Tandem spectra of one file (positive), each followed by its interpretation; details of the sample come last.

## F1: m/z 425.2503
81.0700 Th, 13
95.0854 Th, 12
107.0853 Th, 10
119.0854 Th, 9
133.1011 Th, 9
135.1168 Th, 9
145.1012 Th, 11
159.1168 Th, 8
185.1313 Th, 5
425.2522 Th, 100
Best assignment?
Low-mass fragments fit 159.1168 C12H15+, 145.1012 C11H13+, 135.1168 C10H15+, 133.1011 C10H13+, 119.0854 C9H11+, 107.0853 C8H11+, 95.0854 C7H11+, 81.0700 C6H9+. Formula: undetermined. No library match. tR 246 s.

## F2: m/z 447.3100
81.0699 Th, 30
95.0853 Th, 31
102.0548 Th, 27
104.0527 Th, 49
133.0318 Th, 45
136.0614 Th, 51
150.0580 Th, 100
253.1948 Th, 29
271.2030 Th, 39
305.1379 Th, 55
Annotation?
Best ion formula, uncertain: C27H43O5+. A better scan would help confirm this. tR 247 s.

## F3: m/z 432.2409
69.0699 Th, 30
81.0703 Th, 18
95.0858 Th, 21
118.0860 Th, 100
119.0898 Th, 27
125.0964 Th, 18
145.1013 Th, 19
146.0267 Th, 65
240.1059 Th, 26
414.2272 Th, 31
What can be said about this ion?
Best ion formula, uncertain: C21H38NO6S+. A better scan would help confirm this. tR 248 s.
Peak assignments: 240.1059 C12H18NO2S+; 146.0267 C5H8NO2S+; 145.1013 C11H13+; 125.0964 C8H13O+; 118.0860 C5H12NO2+; 95.0858 C7H11+; 81.0703 C6H9+; 69.0699 C5H9+

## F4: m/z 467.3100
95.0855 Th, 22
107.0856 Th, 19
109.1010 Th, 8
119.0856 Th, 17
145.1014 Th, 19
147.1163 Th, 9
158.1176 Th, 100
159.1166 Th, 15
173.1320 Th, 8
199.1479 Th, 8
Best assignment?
Formula candidates: C25H43N2O6+ (96% of fragment height). Under C25H43N2O6+: main product ions: 199.1479 C15H19+, 173.1320 C13H17+, 159.1166 C12H15+, 158.1176 C8H16NO2+, 147.1163 C11H15+, 145.1014 C11H13+, 119.0856 C9H11+, 109.1010 C8H13+, 107.0856 C8H11+, 95.0855 C7H11+. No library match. tR 247 s.

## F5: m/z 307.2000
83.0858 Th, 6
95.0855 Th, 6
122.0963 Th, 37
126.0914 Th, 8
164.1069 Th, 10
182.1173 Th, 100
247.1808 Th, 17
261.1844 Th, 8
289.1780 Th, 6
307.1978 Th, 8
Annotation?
Low-mass fragments fit 164.1069 C10H14NO+, 126.0914 C7H12NO+, 122.0963 C8H12N+, 95.0855 C7H11+, 83.0858 C6H11+. Formula candidates: C17H27N2O3+ (92% of fragment height). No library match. tR 246 s.

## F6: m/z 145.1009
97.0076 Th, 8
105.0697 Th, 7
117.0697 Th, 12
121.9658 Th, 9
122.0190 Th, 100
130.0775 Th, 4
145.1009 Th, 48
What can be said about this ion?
The ion is C11H13+. Much of the strong signal is not assigned to this ion. tR 248 s.

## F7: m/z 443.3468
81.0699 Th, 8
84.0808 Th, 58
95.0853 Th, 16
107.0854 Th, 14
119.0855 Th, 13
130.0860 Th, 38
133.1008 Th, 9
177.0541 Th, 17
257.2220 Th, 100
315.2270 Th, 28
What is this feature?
Ion C24H47N2O5+, likely [M+H]+ of C24H46N2O5; structure open. Class: Carboxylic acids and derivatives. A better scan would help confirm this. tR 247 s.
Peak assignments: 315.2270 C16H31N2O4+; 257.2220 C14H29N2O2+; 177.0541 C10H9O3+; 133.1008 C10H13+; 130.0860 C6H12NO2+; 119.0855 C9H11+; 107.0854 C8H11+; 95.0853 C7H11+; 84.0808 C5H10N+; 81.0699 C6H9+

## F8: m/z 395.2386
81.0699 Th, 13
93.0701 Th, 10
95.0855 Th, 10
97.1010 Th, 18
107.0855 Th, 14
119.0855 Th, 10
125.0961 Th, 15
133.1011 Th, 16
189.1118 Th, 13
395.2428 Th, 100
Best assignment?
Low-mass fragments fit 133.1011 C10H13+, 125.0961 C8H13O+, 119.0855 C9H11+, 107.0855 C8H11+, 97.1010 C7H13+, 95.0855 C7H11+, 93.0701 C7H9+, 81.0699 C6H9+. Formula candidates: C17H35N2O8+ (95% of fragment height). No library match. tR 244 s.

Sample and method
Sample origin: Mus musculus
Acquired on: Q Exactive
Sample metadata: method: C18 reverse phase, positive mode, Q Exactive; latitude and longitude as deposited: 42.06 N, 87.67 W; sleep: sleep deprivation; strain: C57BL/6N; treatment: BBS (control); material: stool; time: pre sleep deprivation; extract: methanol-water (1:1)
Study: ONR Primary - Stool
